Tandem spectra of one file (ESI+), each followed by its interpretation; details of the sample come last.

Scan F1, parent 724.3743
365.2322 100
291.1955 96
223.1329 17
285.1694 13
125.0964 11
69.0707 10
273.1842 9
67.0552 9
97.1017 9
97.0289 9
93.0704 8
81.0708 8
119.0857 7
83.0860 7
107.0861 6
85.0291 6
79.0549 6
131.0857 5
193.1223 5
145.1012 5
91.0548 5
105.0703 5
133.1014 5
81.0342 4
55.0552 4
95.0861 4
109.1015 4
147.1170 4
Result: Ion C33H58NO16+, likely [M+NH4]+ of C33H54O16; structure open. Confidence 0.77. CE 27.5.
Assigned peaks: 365.2322: C21H33O5+; 291.1955: C18H27O3+; 285.1694: C15H25O5+; 223.1329: C13H19O3+; 193.1223: C12H17O2+; 147.1170: C11H15+; 145.1012: C11H13+; 133.1014: C10H13+; 131.0857: C10H11+; 125.0964: C8H13O+; 119.0857: C9H11+; 109.1015: C8H13+; 107.0861: C8H11+; 105.0703: C8H9+; 97.1017: C7H13+; 97.0289: C5H5O2+; 95.0861: C7H11+; 93.0704: C7H9+; 91.0548: C7H7+; 85.0291: C4H5O2+; 83.0860: C6H11+; 81.0708: C6H9+; 81.0342: C5H5O+; 79.0549: C6H7+; 69.0707: C5H9+; 67.0552: C5H7+; 55.0552: C4H7+

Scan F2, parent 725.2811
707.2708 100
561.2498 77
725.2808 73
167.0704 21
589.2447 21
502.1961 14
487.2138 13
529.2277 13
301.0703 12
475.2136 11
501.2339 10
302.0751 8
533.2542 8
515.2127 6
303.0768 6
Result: Neutral losses: H2O to 707.2708. Formula candidates: C39H41N4O10+ 0.36. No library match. CE 27.5.

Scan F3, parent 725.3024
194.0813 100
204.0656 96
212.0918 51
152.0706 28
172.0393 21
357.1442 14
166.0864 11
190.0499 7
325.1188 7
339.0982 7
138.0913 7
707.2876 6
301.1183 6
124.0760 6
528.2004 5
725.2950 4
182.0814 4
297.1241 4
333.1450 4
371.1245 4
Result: Small ions: 152.0706 C8H10NO2+, 138.0913 C8H12NO+, 124.0760 C7H10NO+. No formula scored well. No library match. CE 27.5.

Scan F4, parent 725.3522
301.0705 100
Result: Tentative composition C40H53O12+. Confidence 0.86. CE 27.5.
Assigned peaks: 301.0705: C16H13O6+

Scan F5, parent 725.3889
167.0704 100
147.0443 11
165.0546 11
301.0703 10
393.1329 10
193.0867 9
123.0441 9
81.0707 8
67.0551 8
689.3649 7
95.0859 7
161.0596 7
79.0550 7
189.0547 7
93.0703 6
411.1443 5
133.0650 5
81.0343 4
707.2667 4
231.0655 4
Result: Small ions: 123.0441 C7H7O2+, 95.0859 C7H11+, 93.0703 C7H9+. No formula scored well. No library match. CE 27.5.

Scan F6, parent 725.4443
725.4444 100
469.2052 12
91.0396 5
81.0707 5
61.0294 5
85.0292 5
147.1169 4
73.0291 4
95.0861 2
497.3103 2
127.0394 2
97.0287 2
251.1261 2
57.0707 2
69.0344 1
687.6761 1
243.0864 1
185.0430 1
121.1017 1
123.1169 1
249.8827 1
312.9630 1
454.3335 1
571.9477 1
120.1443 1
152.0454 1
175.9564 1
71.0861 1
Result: Small ions: 152.0454 C6H6N3O2+, 147.1169 C11H15+, 127.0394 C6H7O3+, 123.1169 C9H15+, 121.1017 C9H13+, 97.0287 C5H5O2+, 95.0861 C7H11+, 91.0396 C3H7O3+, 73.0291 C3H5O2+, 71.0861 C5H11+. No formula scored well. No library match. CE 27.5.

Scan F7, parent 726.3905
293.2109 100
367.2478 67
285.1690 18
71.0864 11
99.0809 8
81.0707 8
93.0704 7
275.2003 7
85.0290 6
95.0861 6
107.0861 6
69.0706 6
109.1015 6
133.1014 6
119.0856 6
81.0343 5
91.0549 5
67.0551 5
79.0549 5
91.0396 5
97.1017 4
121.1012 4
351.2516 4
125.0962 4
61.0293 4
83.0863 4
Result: Formula candidates: C33H60NO16+ 0.53. If right, neutral C33H56O16, [M+NH4]+. Assuming C33H60NO16+: fragment formulas: 367.2478 C21H35O5+, 293.2109 C18H29O3+, 275.2003 C18H27O2+, 133.1014 C10H13+, 125.0962 C8H13O+, 121.1012 C9H13+, 119.0856 C9H11+, 109.1015 C8H13+, 107.0861 C8H11+, 99.0809 C6H11O+, 97.1017 C7H13+, 95.0861 C7H11+, 93.0704 C7H9+, 91.0549 C7H7+, 91.0396 C3H7O3+, 85.0290 C4H5O2+, 83.0863 C6H11+, 81.0707 C6H9+, 81.0343 C5H5O+, 79.0549 C6H7+, 71.0864 C5H11+, 69.0706 C5H9+, 67.0551 C5H7+, 61.0293 C2H5O2+. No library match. CE 27.5.

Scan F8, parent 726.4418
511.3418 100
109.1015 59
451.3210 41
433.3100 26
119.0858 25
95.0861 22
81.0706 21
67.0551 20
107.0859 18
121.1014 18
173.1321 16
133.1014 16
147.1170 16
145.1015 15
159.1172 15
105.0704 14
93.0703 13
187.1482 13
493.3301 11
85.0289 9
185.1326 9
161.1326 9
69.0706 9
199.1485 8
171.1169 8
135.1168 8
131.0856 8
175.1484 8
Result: Tentative composition C38H64NO12+. Confidence 0.69. CE 27.5.
Chance of each structure for C38H60O12 [M+NH4]+: enfumafungin, CC(=O)OC1CC23C4=CCC5(C)C(C(=O)O)C(C)(C(C)C(C)C)CCC5(C)C4CCC2C(C)(COC3O)C1OC1OC(CO)C(O)C(O)C1O: 29%; CC(=O)OC1CC23C4=CCC5(C)C(C)(CCC(C)C5(C(=O)O)C(C)C(C)C)C4CCC2C(C)(COC3O)C1OC1OC(CO)C(O)C(O)C1O: 3%; other: 68%
Assigned peaks: 199.1485: C15H19+; 187.1482: C14H19+; 185.1326: C14H17+; 175.1484: C13H19+; 173.1321: C13H17+; 171.1169: C13H15+; 161.1326: C12H17+; 159.1172: C12H15+; 147.1170: C11H15+; 145.1015: C11H13+; 135.1168: C10H15+; 133.1014: C10H13+; 131.0856: C10H11+; 121.1014: C9H13+; 119.0858: C9H11+; 109.1015: C8H13+; 107.0859: C8H11+; 105.0704: C8H9+; 95.0861: C7H11+; 93.0703: C7H9+; 85.0289: C4H5O2+; 81.0706: C6H9+; 69.0706: C5H9+; 67.0551: C5H7+

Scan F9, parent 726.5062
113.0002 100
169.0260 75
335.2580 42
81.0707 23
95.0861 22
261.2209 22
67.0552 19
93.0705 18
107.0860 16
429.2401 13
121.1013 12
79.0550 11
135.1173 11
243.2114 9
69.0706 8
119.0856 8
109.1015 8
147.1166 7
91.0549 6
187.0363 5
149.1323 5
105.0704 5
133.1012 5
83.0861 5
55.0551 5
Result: Likely the lipid PA 37:5 (C40H69O8P, [M+NH4]+). Confidence 0.75. CE 27.5.
Assigned peaks: 429.2401: C22H38O6P+; 335.2580: C21H35O3+; 261.2209: C18H29O+; 243.2114: C18H27+; 187.0363: C4H12O6P+; 169.0260: C4H10O5P+; 149.1323: C11H17+; 147.1166: C11H15+; 135.1173: C10H15+; 133.1012: C10H13+; 121.1013: C9H13+; 119.0856: C9H11+; 113.0002: CH6O4P+; 109.1015: C8H13+; 107.0860: C8H11+; 105.0704: C8H9+; 95.0861: C7H11+; 93.0705: C7H9+; 91.0549: C7H7+; 83.0861: C6H11+; 81.0707: C6H9+; 79.0550: C6H7+; 69.0706: C5H9+; 67.0552: C5H7+; 55.0551: C4H7+

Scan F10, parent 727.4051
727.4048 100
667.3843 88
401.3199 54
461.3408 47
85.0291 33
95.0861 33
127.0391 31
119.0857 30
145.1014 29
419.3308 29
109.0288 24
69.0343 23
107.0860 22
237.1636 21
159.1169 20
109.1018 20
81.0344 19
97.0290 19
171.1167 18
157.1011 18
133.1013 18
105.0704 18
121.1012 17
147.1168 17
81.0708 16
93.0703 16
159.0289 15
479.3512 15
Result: Tentative composition C41H59O11+. Confidence 0.58. CE 27.5.
Assigned peaks: 727.4048: C41H59O11+ precursor; 667.3843: C39H55O9+ (C2H4O2 lost); 479.3512: C32H47O3+; 461.3408: C32H45O2+; 419.3308: C30H43O+; 401.3199: C30H41+; 237.1636: C18H21+; 171.1167: C13H15+; 159.1169: C12H15+; 159.0289: C6H7O5+; 157.1011: C12H13+; 147.1168: C11H15+; 145.1014: C11H13+; 133.1013: C10H13+; 127.0391: C6H7O3+; 121.1012: C9H13+; 119.0857: C9H11+; 109.1018: C8H13+; 109.0288: C6H5O2+; 107.0860: C8H11+; 105.0704: C8H9+; 97.0290: C5H5O2+; 95.0861: C7H11+; 93.0703: C7H9+; 85.0291: C4H5O2+; 81.0708: C6H9+; 81.0344: C5H5O+; 69.0343: C4H5O+

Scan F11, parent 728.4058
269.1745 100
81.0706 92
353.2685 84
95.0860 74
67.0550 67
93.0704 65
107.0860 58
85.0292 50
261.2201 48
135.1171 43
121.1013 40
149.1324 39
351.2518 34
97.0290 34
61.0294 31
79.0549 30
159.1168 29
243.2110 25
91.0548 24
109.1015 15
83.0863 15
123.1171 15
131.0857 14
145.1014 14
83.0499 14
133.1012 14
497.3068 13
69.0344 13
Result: Small ions: 159.1168 C12H15+, 149.1324 C11H17+, 145.1014 C11H13+, 135.1171 C10H15+, 133.1012 C10H13+, 131.0857 C10H11+, 123.1171 C9H15+, 121.1013 C9H13+, 109.1015 C8H13+, 107.0860 C8H11+, 97.0290 C5H5O2+, 95.0860 C7H11+, 93.0704 C7H9+, 91.0548 C7H7+, 79.0549 C6H7+. Possible markers: 91.0548 (benzyl or tropylium). No formula scored well. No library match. CE 27.5.

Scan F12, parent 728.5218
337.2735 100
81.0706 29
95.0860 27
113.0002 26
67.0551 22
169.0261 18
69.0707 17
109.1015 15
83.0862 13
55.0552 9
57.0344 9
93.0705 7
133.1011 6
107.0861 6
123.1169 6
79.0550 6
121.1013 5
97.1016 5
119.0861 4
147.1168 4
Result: Tentative composition C40H75NO8P+. Confidence 0.64. CE 27.5.
Assigned peaks: 337.2735: C21H37O3+; 169.0261: C4H10O5P+; 147.1168: C11H15+; 133.1011: C10H13+; 123.1169: C9H15+; 121.1013: C9H13+; 119.0861: C9H11+; 113.0002: CH6O4P+; 109.1015: C8H13+; 107.0861: C8H11+; 97.1016: C7H13+; 95.0860: C7H11+; 93.0705: C7H9+; 83.0862: C6H11+; 81.0706: C6H9+; 79.0550: C6H7+; 69.0707: C5H9+; 67.0551: C5H7+; 57.0344: C3H5O+; 55.0552: C4H7+

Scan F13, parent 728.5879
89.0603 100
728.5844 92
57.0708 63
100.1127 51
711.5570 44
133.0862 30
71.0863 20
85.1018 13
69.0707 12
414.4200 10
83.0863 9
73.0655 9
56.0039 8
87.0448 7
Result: Small ions: 133.0862 C6H13O3+, 100.1127 C6H14N+, 89.0603 C4H9O2+, 87.0448 C4H7O2+, 85.1018 C6H13+, 73.0655 C4H9O+. Possible markers: 133.0862 (polyethylene glycol unit), 89.0603 (polyethylene glycol unit). No formula scored well. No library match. CE 27.5.

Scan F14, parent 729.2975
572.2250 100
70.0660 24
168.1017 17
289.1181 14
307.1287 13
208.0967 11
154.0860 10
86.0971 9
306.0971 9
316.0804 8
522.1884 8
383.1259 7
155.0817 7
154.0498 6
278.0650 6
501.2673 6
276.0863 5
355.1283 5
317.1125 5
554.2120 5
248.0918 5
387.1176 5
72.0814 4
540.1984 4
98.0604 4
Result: Small ions: 155.0817 C7H11N2O2+, 154.0498 C7H8NO3+, 86.0971 C5H12N+. No formula scored well. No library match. CE 27.5.

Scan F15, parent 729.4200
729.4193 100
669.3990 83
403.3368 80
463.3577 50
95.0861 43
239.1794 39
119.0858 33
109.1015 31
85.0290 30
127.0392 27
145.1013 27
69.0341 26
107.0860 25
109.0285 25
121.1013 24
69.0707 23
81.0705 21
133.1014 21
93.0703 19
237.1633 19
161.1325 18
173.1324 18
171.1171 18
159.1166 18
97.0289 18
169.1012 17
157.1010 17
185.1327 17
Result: Tentative composition C41H61O11+. Confidence 0.77. CE 27.5.
Assigned peaks: 729.4193: C41H61O11+ precursor; 669.3990: C39H57O9+ (C2H4O2 lost); 463.3577: C32H47O2+; 403.3368: C30H43+; 239.1794: C18H23+; 237.1633: C18H21+; 185.1327: C14H17+; 173.1324: C13H17+; 171.1171: C13H15+; 169.1012: C13H13+; 161.1325: C12H17+; 159.1166: C12H15+; 157.1010: C12H13+; 145.1013: C11H13+; 133.1014: C10H13+; 127.0392: C6H7O3+; 121.1013: C9H13+; 119.0858: C9H11+; 109.1015: C8H13+; 109.0285: C6H5O2+; 107.0860: C8H11+; 97.0289: C5H5O2+; 95.0861: C7H11+; 93.0703: C7H9+; 85.0290: C4H5O2+; 81.0705: C6H9+; 69.0707: C5H9+; 69.0341: C4H5O+

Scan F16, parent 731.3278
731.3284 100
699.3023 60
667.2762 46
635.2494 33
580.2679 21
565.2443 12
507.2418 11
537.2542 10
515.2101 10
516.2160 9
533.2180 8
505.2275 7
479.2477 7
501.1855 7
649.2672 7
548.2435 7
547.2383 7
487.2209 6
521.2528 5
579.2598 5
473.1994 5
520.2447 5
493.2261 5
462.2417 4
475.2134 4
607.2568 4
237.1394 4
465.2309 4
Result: Neutral losses: CH4O to 699.3023. Formula candidates: C40H51N4O5S2+ 0.14. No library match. CE 27.5.

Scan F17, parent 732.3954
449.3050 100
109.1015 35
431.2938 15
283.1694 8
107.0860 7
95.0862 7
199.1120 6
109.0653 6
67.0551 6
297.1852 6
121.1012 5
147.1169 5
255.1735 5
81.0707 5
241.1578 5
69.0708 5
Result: Small ions: 121.1012 C9H13+, 109.1015 C8H13+, 109.0653 C7H9O+, 107.0860 C8H11+, 95.0862 C7H11+. Formula candidates: C39H58NO12+ 0.44. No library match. CE 27.5.

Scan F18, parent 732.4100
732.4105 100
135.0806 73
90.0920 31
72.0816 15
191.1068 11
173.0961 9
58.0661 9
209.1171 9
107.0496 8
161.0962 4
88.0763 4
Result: Small ions: 135.0806 C9H11O+, 107.0496 C7H7O+, 90.0920 C4H12NO+. Formula candidates: C43H58NO9+ 0.40. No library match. CE 27.5.

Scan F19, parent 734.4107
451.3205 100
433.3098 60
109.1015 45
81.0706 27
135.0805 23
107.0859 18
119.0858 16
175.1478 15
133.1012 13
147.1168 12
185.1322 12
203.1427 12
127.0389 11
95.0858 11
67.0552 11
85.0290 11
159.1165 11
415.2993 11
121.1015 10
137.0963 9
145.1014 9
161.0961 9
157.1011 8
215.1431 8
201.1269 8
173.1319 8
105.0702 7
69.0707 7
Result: Ion C39H60NO12+, likely [M+NH4]+ of C39H56O12; structure open. Confidence 0.78. CE 27.5.
Assigned peaks: 451.3205: C30H43O3+; 433.3098: C30H41O2+; 415.2993: C30H39O+; 215.1431: C15H19O+; 203.1427: C14H19O+; 201.1269: C14H17O+; 185.1322: C14H17+; 175.1478: C13H19+; 173.1319: C13H17+; 161.0961: C11H13O+; 159.1165: C12H15+; 157.1011: C12H13+; 147.1168: C11H15+; 145.1014: C11H13+; 137.0963: C9H13O+; 135.0805: C9H11O+; 133.1012: C10H13+; 127.0389: C6H7O3+; 121.1015: C9H13+; 119.0858: C9H11+; 109.1015: C8H13+; 107.0859: C8H11+; 105.0702: C8H9+; 95.0858: C7H11+; 85.0290: C4H5O2+; 81.0706: C6H9+; 69.0707: C5H9+; 67.0552: C5H7+

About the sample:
Organism listed for the study: Astragalus membranaceus
Instrument: Q Exactive
Dataset: Reference metabolome of Astragalus membranaceus, several tissues, redundant spectra removed
